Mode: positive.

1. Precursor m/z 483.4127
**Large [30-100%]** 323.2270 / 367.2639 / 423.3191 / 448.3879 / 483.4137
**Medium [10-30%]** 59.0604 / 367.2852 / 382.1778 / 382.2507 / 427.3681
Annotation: Small ions: 59.0604 C2H7N2+. It comes off at 186 s.

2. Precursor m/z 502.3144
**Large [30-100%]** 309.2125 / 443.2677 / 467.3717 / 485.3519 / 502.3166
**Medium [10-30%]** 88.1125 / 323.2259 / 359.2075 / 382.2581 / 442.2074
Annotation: Small ions: 88.1125 C5H14N+. It comes off at 186 s.

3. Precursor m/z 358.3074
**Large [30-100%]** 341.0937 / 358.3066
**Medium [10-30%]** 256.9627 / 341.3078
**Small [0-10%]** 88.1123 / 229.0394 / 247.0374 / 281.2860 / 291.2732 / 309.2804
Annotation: Tentative composition C22H41NNaO+. Another ion of the same compound would help confirm this. It comes off at 232 s.

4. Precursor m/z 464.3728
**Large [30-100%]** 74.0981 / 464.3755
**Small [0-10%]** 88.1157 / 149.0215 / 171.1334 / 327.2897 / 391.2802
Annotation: Tentative composition C28H50NO4+. This scan alone may not settle the call. It comes off at 234 s.

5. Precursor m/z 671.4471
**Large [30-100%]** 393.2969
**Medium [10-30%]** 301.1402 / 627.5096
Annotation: Tentative composition C38H64NaO8+. It comes off at 250 s.
Annotated peaks: 301.1402 = C16H22NaO4+; 393.2969 = C22H42NaO4+

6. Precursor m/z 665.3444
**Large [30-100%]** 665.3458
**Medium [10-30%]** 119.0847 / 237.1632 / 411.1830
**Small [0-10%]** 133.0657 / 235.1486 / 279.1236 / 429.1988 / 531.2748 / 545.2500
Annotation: Small ions: 119.0847 C9H11+. It comes off at 255 s.

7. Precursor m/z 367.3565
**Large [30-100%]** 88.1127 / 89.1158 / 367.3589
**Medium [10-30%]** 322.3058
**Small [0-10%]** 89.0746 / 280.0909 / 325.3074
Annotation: Tentative composition C24H47O2+. It comes off at 259 s.

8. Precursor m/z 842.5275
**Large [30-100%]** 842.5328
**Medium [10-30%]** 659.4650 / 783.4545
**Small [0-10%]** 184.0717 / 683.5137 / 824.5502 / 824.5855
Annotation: Likely formula C46H78NO9P ([M+Na]+, ion C46H78NNaO9P+). It comes off at 266 s.
Annotated peaks: 783.4545 = C43H69NaO9P+ (loss of C3H9N); 842.5328 = precursor

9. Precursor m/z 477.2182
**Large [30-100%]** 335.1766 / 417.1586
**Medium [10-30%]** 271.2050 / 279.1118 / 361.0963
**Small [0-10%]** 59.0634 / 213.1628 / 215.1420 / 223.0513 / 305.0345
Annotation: Formula candidates: C31H29N2O3+ (84% of fragment height). It comes off at 277 s.

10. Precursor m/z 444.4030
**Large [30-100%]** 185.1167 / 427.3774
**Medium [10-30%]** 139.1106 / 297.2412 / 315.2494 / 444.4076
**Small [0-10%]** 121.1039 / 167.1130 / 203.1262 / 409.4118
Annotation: Tentative composition C26H54NO4+. Another ion of the same compound would help confirm this. It comes off at 338 s.
Annotated peaks: 185.1167 = C10H17O3+; 427.3774 = C26H51O4+ (loss of NH3); 444.4076 = precursor

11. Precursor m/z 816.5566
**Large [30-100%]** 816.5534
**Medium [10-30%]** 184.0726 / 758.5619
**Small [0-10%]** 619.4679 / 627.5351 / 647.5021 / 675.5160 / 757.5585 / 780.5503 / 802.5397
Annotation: Tentative composition C47H79NO8P+. It comes off at 345 s.
Annotated peaks: 184.0726 = C5H15NO4P+; 619.4679 = C34H68O7P+; 627.5351 = C41H71O4+; 758.5619 = C46H79O6P+•; 802.5397 = C46H77NO8P+ (loss of CH2); 816.5534 = precursor

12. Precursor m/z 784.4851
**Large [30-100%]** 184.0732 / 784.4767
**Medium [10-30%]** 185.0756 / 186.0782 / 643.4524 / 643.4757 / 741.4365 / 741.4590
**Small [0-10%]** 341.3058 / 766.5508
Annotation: Tentative composition C43H72NNaO8P+. It comes off at 346 s.
Annotated peaks: 341.3058 = C21H41O3+; 741.4365 = C40H65NNaO8P+•

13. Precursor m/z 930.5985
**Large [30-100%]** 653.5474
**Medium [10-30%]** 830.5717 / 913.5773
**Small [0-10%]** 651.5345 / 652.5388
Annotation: Composition C49H87NO13P+; not identified further. The selected precursor is its M+2 isotope peak. It comes off at 350 s.

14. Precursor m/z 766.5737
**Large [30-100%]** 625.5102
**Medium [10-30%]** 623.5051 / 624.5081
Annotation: Tentative composition C44H81NO7P+. It comes off at 377 s.
Annotated peaks: 623.5051 = C41H67O4+

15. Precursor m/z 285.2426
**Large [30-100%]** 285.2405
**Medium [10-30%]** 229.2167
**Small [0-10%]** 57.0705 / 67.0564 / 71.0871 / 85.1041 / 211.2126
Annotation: Composition C17H33O3+; not identified further. It comes off at 439 s.
Annotated peaks: 57.0705 = C4H9+; 229.2167 = C14H29O2+ (loss of C3H4O); 285.2405 = precursor

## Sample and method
Organism: Mus musculus
Study design: Tibialis anterior muscle from wild type mice and mdx/mTR mice, a model of muscular dystrophy, was profiled by metabolomics and shotgun lipidomics. The two genotype groups (6 mice each) are compared.
Method: positive mode
Genotype: wild type
Material: tibialis anterior skeletal muscle
Project: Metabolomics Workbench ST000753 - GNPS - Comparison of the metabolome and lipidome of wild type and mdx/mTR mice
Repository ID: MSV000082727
